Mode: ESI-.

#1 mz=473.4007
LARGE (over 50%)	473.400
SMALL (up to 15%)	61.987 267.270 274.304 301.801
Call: Best ion formula, uncertain: C31H53O3-. Observed at 621 s. Collision energy 40.

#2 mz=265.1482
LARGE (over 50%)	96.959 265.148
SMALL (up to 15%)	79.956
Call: Best ion formula, uncertain: C12H25O4S-. Observed at 621 s. Collision energy 40.

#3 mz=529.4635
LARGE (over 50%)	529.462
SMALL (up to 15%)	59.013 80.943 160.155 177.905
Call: Best ion formula, uncertain: C35H61O3-. A better scan would help confirm this. Observed at 622 s. Collision energy 40.

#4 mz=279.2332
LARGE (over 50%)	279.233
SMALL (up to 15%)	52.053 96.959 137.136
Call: Best ion formula, uncertain: C18H31O2-. Observed at 622 s. Collision energy 40.

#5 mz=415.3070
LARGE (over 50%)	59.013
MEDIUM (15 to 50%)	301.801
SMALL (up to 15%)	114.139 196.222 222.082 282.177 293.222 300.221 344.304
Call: Best ion formula, uncertain: C23H43O6-. Much of the strong signal is not assigned to this ion. Observed at 623 s. Collision energy 40.

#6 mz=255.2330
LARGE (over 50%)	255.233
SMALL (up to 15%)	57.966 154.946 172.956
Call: Best ion formula, uncertain: C16H31O2-. Observed at 623 s. Collision energy 40.

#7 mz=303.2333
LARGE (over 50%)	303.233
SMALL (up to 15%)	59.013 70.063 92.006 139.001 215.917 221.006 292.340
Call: Best ion formula, uncertain: C20H31O2-. A better scan would help confirm this. Observed at 623 s. Collision energy 40.

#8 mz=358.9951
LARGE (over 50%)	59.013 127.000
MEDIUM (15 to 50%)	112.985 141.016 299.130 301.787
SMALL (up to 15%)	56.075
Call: Reads as salt cluster ion (C8H9O8F3Na3-). (p = 0.96). Observed at 623 s. Collision energy 40.

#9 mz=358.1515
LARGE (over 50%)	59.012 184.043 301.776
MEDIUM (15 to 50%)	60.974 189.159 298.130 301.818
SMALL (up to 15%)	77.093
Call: Best ion formula, uncertain: C16H24NO8-. Much of the strong signal is not assigned to this ion. Observed at 624 s. Collision energy 40.

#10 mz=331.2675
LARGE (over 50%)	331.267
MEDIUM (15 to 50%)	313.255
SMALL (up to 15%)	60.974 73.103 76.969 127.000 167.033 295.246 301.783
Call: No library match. Formula: undetermined. Losses from the precursor: H2O to 313.255, 2 H2O to 295.246. Observed at 624 s. Collision energy 40.

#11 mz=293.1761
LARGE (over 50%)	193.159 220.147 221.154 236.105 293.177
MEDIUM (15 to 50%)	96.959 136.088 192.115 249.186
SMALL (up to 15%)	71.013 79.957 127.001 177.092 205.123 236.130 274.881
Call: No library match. Formula: undetermined. Losses from the precursor: CO2 to 249.186. Observed at 624 s. Collision energy 40.

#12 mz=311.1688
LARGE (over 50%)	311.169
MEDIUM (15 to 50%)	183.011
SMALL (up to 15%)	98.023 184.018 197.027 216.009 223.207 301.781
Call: Tentatively C11-LAS, CCCCCCC(CCCC)c1ccc(S(=O)(=O)O)cc1 or a related isomer (C17H28O3S, [M-H]-). A better scan would help confirm this. (p = 0.67). Observed at 624 s. Collision energy 40.
Candidates for C17H28O3S [M-H]-, with the chance of each: C11-LAS, CCCCCCC(CCCC)c1ccc(S(=O)(=O)O)cc1, p=0.17; 4-undecan-3-ylbenzenesulfonic acid, CCCCCCCCC(CC)c1ccc(S(=O)(=O)O)cc1, p=0.11; 4-undecylbenzenesulfonic acid, CCCCCCCCCCCc1ccc(S(=O)(=O)O)cc1, p=0.04; none of these, p=0.68
Peak formulas, by exact mass: 311.169 precursor; 183.011 C8H7O3S-

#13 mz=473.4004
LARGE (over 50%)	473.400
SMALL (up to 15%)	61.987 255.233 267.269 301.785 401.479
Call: Best ion formula, uncertain: C31H53O3-. Observed at 625 s. Collision energy 40.

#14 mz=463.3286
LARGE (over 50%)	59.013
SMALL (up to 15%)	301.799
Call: Best ion formula, uncertain: C24H47O8-. A better scan would help confirm this. Observed at 626 s. Collision energy 40.

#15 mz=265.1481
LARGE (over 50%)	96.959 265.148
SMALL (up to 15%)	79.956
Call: Best ion formula, uncertain: C12H25O4S-. A better scan would help confirm this. Observed at 626 s. Collision energy 40.

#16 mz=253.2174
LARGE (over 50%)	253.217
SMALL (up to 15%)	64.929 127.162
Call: Best ion formula, uncertain: C16H29O2-. A better scan would help confirm this. Observed at 626 s. Collision energy 40.

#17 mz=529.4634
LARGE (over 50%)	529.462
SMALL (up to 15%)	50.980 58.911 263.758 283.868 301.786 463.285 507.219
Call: Best ion formula, uncertain: C35H61O3-. A better scan would help confirm this. Observed at 627 s. Collision energy 40.

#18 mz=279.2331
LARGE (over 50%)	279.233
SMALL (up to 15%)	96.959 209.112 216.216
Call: Best ion formula, uncertain: C18H31O2-. Observed at 627 s. Collision energy 40.

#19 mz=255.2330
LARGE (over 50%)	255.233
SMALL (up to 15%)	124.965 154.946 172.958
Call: Best ion formula, uncertain: C16H31O2-. A better scan would help confirm this. Observed at 627 s. Collision energy 40.

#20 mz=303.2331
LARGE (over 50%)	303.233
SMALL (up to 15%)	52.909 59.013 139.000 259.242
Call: Ion C20H31O2-, likely [M-H]- of C20H32O2; structure open. Observed at 627 s. Collision energy 40.

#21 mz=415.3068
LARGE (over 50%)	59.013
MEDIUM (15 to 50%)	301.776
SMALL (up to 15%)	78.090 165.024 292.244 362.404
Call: Best ion formula, uncertain: C23H43O6-. A better scan would help confirm this. Observed at 627 s. Collision energy 40.

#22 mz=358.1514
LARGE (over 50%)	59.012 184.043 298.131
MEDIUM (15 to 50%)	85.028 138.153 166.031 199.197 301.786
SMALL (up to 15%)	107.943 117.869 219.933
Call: Best ion formula, uncertain: C16H24NO8-. Much of the strong signal is not assigned to this ion. Observed at 628 s. Collision energy 40.

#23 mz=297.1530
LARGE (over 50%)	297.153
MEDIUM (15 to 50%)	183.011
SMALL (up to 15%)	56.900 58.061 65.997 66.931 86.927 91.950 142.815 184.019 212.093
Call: Reads as metal adduct ion. (p = 0.59). Observed at 628 s. Collision energy 40.

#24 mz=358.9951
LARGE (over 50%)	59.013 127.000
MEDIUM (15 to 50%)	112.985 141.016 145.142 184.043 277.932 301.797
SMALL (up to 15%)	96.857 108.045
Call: Reads as salt cluster ion (C8H9O8F3Na3-). (p = 0.96). Observed at 629 s. Collision energy 40.

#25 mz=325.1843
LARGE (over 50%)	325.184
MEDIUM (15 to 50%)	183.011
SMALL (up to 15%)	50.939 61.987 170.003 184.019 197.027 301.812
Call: Ion formula C18H29O3S-; adduct and structure open. A better scan would help confirm this. Observed at 629 s. Collision energy 40.

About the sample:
Species: Homo sapiens
Mass spectrometer: Thermo Q Exactive HF hybrid Orbitrap
Study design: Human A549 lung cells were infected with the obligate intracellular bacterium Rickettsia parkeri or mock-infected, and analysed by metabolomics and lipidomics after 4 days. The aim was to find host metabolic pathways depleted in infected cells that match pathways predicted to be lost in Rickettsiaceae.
Material: A549 cells
Treatment: mock infection (DMEM only)
Strain: A549
Time: 4 days
Dataset: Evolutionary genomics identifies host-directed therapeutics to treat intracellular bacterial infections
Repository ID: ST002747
